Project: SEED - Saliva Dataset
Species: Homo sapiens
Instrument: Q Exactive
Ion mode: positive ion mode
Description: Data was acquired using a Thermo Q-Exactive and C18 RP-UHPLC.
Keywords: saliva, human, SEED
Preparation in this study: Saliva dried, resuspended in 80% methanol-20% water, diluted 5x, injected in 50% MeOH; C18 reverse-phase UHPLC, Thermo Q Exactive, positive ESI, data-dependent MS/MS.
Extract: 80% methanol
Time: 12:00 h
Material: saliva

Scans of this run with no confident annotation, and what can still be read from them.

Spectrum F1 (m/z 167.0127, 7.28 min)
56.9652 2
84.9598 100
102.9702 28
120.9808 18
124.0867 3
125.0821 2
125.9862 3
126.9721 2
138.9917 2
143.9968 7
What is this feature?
Reads as inorganic or metal-containing ion. Estimated probability 0.80.

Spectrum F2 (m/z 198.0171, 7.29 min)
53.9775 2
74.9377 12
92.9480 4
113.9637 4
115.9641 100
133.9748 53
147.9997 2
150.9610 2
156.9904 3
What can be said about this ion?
Reads as inorganic or metal-containing ion. Estimated probability 0.80.

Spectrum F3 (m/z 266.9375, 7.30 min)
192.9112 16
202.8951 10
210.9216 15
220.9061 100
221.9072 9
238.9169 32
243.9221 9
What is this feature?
Reads as inorganic or metal-containing ion. Estimated probability 0.80.

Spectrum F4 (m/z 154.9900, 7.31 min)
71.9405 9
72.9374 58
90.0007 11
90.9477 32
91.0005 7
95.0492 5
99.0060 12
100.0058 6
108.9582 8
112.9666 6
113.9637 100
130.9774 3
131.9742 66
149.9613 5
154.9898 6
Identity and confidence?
Reads as inorganic or metal-containing ion. Estimated probability 0.80.

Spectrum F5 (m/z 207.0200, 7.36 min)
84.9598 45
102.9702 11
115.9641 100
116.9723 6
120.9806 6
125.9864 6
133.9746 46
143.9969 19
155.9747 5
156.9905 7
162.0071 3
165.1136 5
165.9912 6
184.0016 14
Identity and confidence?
Reads as inorganic or metal-containing ion. Estimated probability 0.80.

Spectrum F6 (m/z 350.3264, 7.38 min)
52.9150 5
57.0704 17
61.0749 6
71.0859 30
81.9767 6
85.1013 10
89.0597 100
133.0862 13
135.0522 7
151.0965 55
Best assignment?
Tentatively 2-[2-(2-tridecoxyethoxy)ethoxy]ethanol, CCCCCCCCCCCCCOCCOCCOCCO or a related isomer (C19H40O4, [M+NH4]+). Estimated probability 0.57.
Annotated peaks: 151.0965: C6H15O4+ | 85.1013: C6H13+ | 71.0859: C5H11+ | 57.0704: C4H9+
Candidates for C19H40O4 [M+NH4]+, with the chance of each: 2-[2-(2-tridecoxyethoxy)ethoxy]ethanol, CCCCCCCCCCCCCOCCOCCOCCO (57%) | 2-[2-[2-(11-methyldodecoxy)ethoxy]ethoxy]ethanol, CC(C)CCCCCCCCCCOCCOCCOCCO (7%) | not listed (36%)

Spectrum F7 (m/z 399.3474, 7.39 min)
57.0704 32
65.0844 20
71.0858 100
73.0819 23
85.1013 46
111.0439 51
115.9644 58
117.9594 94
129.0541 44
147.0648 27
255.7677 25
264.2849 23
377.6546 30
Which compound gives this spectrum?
Ion C24H47O4+, likely [M+H]+ of C24H46O4; structure open. Estimated probability 0.76.
Annotated peaks: 147.0648: C6H11O4+ | 129.0541: C6H9O3+ | 111.0439: C6H7O2+ | 85.1013: C6H13+ | 71.0858: C5H11+ | 57.0704: C4H9+
Candidates for C24H46O4 [M+H]+, with the chance of each: Dilauroyl peroxide, CCCCCCCCCCCC(=O)OOC(=O)CCCCCCCCCCC (13%) | bis(3,5,5-trimethylhexyl) hexanedioate, CC(CCOC(=O)CCCCC(=O)OCCC(C)CC(C)(C)C)CC(C)(C)C (5%) | bis(7-methyloctyl) hexanedioate, CC(C)CCCCCCOC(=O)CCCCC(=O)OCCCCCCC(C)C (4%) | not listed (78%)

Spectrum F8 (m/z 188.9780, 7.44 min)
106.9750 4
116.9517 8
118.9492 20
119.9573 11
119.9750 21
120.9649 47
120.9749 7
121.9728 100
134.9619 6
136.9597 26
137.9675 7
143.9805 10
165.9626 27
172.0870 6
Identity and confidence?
Reads as inorganic or metal-containing ion. Estimated probability 0.80.

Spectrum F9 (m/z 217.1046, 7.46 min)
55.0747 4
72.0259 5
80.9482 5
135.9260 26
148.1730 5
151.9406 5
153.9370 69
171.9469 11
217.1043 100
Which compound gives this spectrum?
Reads as inorganic or metal-containing ion. Estimated probability 0.80.

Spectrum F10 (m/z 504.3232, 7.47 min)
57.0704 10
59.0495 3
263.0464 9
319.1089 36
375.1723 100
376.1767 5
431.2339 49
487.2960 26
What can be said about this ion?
[M+NH4]+ of C29H43O4P; best candidate, uncertain: CC(C)(C)c1cc2c(c(C(C)(C)C)c1)OP(=O)(O)Oc1c(cc(C(C)(C)C)cc1C(C)(C)C)C2. Estimated probability 0.63.
Annotated peaks: 487.2960: C29H44O4P+ | 431.2339: C25H36O4P+ | 375.1723: C21H28O4P+ | 319.1089: C17H20O4P+ | 263.0464: C13H12O4P+ | 57.0704: C4H9+
Candidates for C29H43O4P [M+NH4]+, with the chance of each: CC(C)(C)c1cc2c(c(C(C)(C)C)c1)OP(=O)(O)Oc1c(cc(C(C)(C)C)cc1C(C)(C)C)C2 (63%) | not listed (37%)

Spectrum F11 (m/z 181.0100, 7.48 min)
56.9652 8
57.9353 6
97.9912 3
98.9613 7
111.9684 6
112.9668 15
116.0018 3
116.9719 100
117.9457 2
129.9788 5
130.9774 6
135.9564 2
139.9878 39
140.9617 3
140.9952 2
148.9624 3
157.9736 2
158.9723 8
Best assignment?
Reads as inorganic or metal-containing ion. Estimated probability 0.80.

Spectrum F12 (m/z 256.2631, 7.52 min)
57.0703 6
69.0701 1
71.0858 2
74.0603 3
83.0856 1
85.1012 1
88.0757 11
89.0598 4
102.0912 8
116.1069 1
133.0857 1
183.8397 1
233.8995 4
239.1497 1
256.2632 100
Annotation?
Likely Palmitamide, CCCCCCCCCCCCCCCC(N)=O or a close isomer (C16H33NO, [M+H]+). Estimated probability 0.84.
Annotated peaks: 256.2632: C16H34NO+ precursor | 116.1069: C6H14NO+ | 102.0912: C5H12NO+ | 88.0757: C4H10NO+ | 85.1012: C6H13+ | 83.0856: C6H11+ | 74.0603: C3H8NO+ | 71.0858: C5H11+ | 69.0701: C5H9+ | 57.0703: C4H9+
Candidates for C16H33NO [M+H]+, with the chance of each: Palmitamide, CCCCCCCCCCCCCCCC(N)=O (84%) | not listed (16%)

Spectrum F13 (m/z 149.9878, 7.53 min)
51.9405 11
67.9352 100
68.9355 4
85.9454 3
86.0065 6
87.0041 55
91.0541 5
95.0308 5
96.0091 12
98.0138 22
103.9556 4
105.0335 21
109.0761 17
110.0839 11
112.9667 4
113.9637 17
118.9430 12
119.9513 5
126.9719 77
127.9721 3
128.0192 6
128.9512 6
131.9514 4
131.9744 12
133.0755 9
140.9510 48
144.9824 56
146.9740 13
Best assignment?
Reads as inorganic or metal-containing ion. This scan alone may not settle the call. Estimated probability 0.78.

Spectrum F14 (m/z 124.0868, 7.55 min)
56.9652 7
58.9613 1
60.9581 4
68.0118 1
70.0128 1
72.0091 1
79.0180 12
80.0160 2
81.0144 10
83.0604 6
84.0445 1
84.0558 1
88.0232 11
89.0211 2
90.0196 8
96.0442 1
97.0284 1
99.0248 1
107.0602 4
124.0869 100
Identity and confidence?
Composition C6H10N3+; not identified further.

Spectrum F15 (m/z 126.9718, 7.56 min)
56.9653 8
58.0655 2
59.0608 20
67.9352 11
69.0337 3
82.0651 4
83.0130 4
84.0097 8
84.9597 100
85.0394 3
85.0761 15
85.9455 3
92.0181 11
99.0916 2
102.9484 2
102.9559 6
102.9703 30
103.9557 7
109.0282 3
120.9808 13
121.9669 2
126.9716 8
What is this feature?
Reads as inorganic or metal-containing ion. Estimated probability 0.80.

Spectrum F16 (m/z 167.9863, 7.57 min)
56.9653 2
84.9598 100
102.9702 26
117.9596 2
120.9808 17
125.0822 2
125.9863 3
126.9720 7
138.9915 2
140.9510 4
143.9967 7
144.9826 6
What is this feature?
Reads as inorganic or metal-containing ion. Estimated probability 0.80.

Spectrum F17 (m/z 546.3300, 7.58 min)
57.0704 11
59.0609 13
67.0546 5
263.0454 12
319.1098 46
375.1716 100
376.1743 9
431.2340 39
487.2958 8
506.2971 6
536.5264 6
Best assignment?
Small ions: 59.0609 C2H7N2+, 57.0704 C4H9+. Formula: undetermined. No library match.

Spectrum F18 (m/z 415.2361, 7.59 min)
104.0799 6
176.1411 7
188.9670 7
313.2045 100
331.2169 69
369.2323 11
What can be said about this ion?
Mass differences fit CH2O2 to 369.2323. Candidate ion formulas, none certain: C18H41O6P2+ 0.09. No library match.

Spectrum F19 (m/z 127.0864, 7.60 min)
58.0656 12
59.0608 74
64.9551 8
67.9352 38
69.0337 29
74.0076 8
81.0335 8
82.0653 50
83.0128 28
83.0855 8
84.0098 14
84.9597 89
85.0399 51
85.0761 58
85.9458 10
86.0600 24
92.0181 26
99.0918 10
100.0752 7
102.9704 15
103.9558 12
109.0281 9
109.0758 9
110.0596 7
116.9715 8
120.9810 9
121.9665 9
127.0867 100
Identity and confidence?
Composition C6H11N2O+; not identified further. Estimated probability 1.00.
Annotated peaks: 127.0867: C6H11N2O+ precursor | 110.0596: C6H8NO+ | 109.0758: C6H9N2+ | 100.0752: C5H10NO+ | 99.0918: C5H11N2+ | 86.0600: C4H8NO+ | 85.0761: C4H9N2+ | 85.0399: C3H5N2O+ | 82.0653: C5H8N+ | 81.0335: C5H5O+ | 69.0337: C4H5O+ | 59.0608: C2H7N2+ | 58.0656: C3H8N+
